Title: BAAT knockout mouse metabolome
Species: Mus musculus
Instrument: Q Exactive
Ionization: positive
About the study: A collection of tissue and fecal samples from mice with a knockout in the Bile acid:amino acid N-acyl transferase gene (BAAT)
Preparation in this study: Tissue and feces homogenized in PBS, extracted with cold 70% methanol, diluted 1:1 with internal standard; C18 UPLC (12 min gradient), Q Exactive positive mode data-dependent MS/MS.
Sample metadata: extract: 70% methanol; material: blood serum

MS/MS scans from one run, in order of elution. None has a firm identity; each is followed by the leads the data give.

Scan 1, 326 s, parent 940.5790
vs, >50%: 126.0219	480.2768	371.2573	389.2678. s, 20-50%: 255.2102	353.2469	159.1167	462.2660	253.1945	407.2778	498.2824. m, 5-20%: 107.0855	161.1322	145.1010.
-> Low-mass fragments fit 161.1322 C12H17+, 159.1167 C12H15+, 145.1010 C11H13+, 107.0855 C8H11+. Formula: undetermined. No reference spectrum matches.

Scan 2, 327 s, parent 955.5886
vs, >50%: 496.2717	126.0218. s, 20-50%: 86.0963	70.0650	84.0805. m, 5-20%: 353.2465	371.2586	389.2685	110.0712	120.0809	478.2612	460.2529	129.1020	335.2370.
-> Ion C54H87N2O8S2+, likely [2M+H]+ of C27H43NO4S; structure open. Likely class: Steroids and steroid derivatives. This ion alone may not settle the call.
Annotated peaks: 389.2685 C24H37O4+; 371.2586 C24H35O3+; 129.1020 C6H13N2O+; 126.0218 C2H8NO3S+; 120.0809 C8H10N+; 86.0963 C5H12N+; 84.0805 C5H10N+; 70.0650 C4H8N+

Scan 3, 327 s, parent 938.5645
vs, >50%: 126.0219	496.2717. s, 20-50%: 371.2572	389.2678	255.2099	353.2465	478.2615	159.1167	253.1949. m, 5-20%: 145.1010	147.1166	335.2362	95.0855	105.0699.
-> Low-mass fragments fit 159.1167 C12H15+, 147.1166 C11H15+, 145.1010 C11H13+, 105.0699 C8H9+, 95.0855 C7H11+. Formula: undetermined. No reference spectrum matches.
